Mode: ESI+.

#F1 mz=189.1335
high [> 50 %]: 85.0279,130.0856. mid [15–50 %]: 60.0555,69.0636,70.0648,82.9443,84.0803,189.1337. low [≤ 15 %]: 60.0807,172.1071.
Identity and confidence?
Likely formula C7H16N4O2 ([M+H]+, ion C7H17N4O2+). RT 37 s.
Peaks: 189.1337 = C7H17N4O2+ precursor | 172.1071 = C7H14N3O2+ | 130.0856 = C6H12NO2+ | 85.0279 = C4H5O2+ | 84.0803 = C5H10N+ | 70.0648 = C4H8N+ | 60.0807 = C3H10N+

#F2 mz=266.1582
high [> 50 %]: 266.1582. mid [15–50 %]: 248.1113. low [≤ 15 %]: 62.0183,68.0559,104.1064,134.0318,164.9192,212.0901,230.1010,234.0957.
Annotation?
Likely formula C11H24NO6 ([M]+, ion C11H24NO6+). RT 39 s.

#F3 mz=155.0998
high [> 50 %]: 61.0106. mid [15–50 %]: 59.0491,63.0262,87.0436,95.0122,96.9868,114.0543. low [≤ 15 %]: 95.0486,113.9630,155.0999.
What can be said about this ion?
Not annotated. RT 40 s.

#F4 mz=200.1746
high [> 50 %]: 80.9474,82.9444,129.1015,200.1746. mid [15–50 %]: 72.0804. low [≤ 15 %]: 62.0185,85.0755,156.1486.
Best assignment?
Ion formula C10H22N3O+; adduct and structure open. This scan alone may not settle the call. RT 37 s.

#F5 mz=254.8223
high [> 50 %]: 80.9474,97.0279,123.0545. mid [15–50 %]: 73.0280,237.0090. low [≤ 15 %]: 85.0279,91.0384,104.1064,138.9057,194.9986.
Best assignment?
Probably not a sample metabolite as such: salt cluster ion, Cl4Na5+. This scan alone may not settle the call. RT 39 s.

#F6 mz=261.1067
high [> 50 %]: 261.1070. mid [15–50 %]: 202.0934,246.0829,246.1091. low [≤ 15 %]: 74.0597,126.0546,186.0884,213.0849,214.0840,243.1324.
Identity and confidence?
Likely formula C10H16N2O6 ([M+H]+, ion C10H17N2O6+). This scan alone may not settle the call. RT 40 s.
Ranked candidates for C10H16N2O6 [M+H]+: COC1=C(N)CC(O)(CO)C(O)C1=NCC(=O)O (in silico) (0.10) | COC1=C(N)C(O)C(O)(CO)CC1=NCC(=O)O (in silico) (0.06) | other (0.84)
Peaks: 261.1070 = C10H17N2O6+ precursor | 246.0829 = C9H14N2O6+• | 213.0849 = C9H13N2O4+ | 126.0546 = C6H8NO2+ | 74.0597 = C3H8NO+

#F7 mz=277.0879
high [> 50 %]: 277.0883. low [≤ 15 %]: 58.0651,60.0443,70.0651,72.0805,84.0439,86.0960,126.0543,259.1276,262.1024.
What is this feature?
By mass alone: 72.0805 C4H10N+, 70.0651 C4H8N+, 60.0443 C2H6NO+, 58.0651 C3H8N+. Possible markers: 70.0651 (proline immonium). RT 40 s.

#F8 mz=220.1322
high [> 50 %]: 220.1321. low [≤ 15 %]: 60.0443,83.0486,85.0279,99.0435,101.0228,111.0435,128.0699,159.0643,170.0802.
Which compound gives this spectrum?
Ion formula probably C13H18NO2+. RT 43 s.
Peaks: 220.1321 = C13H18NO2+ precursor | 128.0699 = C6H10NO2+ | 111.0435 = C6H7O2+ | 99.0435 = C5H7O2+ | 85.0279 = C4H5O2+ | 83.0486 = C5H7O+ | 60.0443 = C2H6NO+

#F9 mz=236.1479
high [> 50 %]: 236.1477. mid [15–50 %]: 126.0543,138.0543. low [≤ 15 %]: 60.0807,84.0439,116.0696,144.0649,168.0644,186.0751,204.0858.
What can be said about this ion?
Ion formula probably C10H22NO5+. This spectrum alone may not be enough to confirm it. RT 40 s.
Ranked candidates for C10H21NO5 [M]+: C[N+](C)(C)C(CCOCC(O)CO)C(=O)[O-] (0.30) | other (0.70)
Peaks: 236.1477 = C10H22NO5+ precursor | 138.0543 = C7H8NO2+ | 126.0543 = C6H8NO2+ | 116.0696 = C5H10NO2+ | 84.0439 = C4H6NO+ | 60.0807 = C3H10N+

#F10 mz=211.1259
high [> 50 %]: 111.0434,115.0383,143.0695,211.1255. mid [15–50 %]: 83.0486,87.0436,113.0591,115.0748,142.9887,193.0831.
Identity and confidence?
No confident match or formula. RT 43 s.

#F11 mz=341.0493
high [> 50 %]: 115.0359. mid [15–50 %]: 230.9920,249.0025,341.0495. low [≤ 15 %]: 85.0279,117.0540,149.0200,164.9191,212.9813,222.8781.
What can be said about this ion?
[M+Na]+ of C9H18O10S; a weak lead is O=S(=O)(O)CC1OC(OCC(O)CO)C(O)C(O)C1O or something close to it. Likely class: Glycerolipids. RT 39 s.
Ranked candidates for C9H18O10S [M+Na]+: O=S(=O)(O)CC1OC(OCC(O)CO)C(O)C(O)C1O (0.61) | O=S(=O)(O)CC1OC(OC(CO)CO)C(O)C(O)C1O (0.13) | other (0.26)
Peaks: 341.0495 = C9H18NaO10S+ precursor | 249.0025 = C6H10NaO7S+ | 117.0540 = C5H9O3+ | 115.0359 = C3H8NaO3+

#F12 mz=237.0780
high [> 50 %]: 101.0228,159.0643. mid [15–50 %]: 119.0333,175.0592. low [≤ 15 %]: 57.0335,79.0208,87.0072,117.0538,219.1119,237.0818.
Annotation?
Candidate ion formulas, none certain: C9H17O5S+ (83% of fragment height). If right, neutral C9H16O5S, [M+H]+. If C9H17O5S+: main product ions: 175.0592 C7H11O5+, 159.0643 C7H11O4+, 119.0333 C4H7O4+, 117.0538 C5H9O3+, 101.0228 C4H5O3+, 87.0072 C3H3O3+, 79.0208 C2H7OS+, 57.0335 C3H5O+. RT 44 s.

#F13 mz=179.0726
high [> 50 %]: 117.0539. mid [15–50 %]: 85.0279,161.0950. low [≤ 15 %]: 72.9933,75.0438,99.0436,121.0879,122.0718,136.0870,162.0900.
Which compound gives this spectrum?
Likely formula C7H15O3S ([M]+, ion C7H15O3S+). RT 40 s.
Ranked candidates for C7H15O3S [M]+: (4-carboxy-3-hydroxybutyl)-dimethylsulfanium, C[S+](C)CCC(O)CC(=O)O (0.10) | COC(=O)C(O)CC[S+](C)C (in silico) (0.07) | COC(=O)CC(O)C[S+](C)C (in silico) (0.04) | other (0.79)
Peaks: 117.0539 = C5H9O3+ | 99.0436 = C5H7O2+ | 85.0279 = C4H5O2+ | 75.0438 = C3H7O2+

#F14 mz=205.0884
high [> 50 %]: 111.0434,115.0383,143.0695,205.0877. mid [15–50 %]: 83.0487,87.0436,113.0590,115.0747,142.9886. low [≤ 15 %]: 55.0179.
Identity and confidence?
Ion formula probably C9H17O3S+. RT 42 s.
Ranked candidates for C9H17O3S [M]+: COC(=O)CCC(=O)CC[S+](C)C (in silico) (0.14) | other (0.86)
Peaks: 205.0877 = C9H17O3S+ precursor | 143.0695 = C7H11O3+ | 115.0747 = C6H11O2+ | 115.0383 = C5H7O3+ | 113.0590 = C6H9O2+ | 111.0434 = C6H7O2+ | 87.0436 = C4H7O2+ | 83.0487 = C5H7O+ | 55.0179 = C3H3O+

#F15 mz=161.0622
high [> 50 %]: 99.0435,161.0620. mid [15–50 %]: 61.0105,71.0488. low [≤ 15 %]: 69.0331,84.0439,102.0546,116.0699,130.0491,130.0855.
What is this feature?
Ion formula probably C7H13O2S+. RT 41 s.
Ranked candidates for C7H13O2S [M]+: [(E)-4-methoxy-4-oxobut-2-enyl]-dimethylsulfanium, COC(=O)C=CC[S+](C)C (0.10) | C=C(C[S+](C)C)C(=O)OC (in silico) (0.05) | CC(=O)C(=O)CC[S+](C)C (in silico) (0.04) | other (0.81)
Peaks: 161.0620 = C7H13O2S+ precursor | 99.0435 = C5H7O2+ | 71.0488 = C4H7O+ | 61.0105 = C2H5S+

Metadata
Source given for the study: environmental samples
Material: algae extract 45% in marine DOM
Extract: PPL solid-phase extraction
Method: laboratory 30
Data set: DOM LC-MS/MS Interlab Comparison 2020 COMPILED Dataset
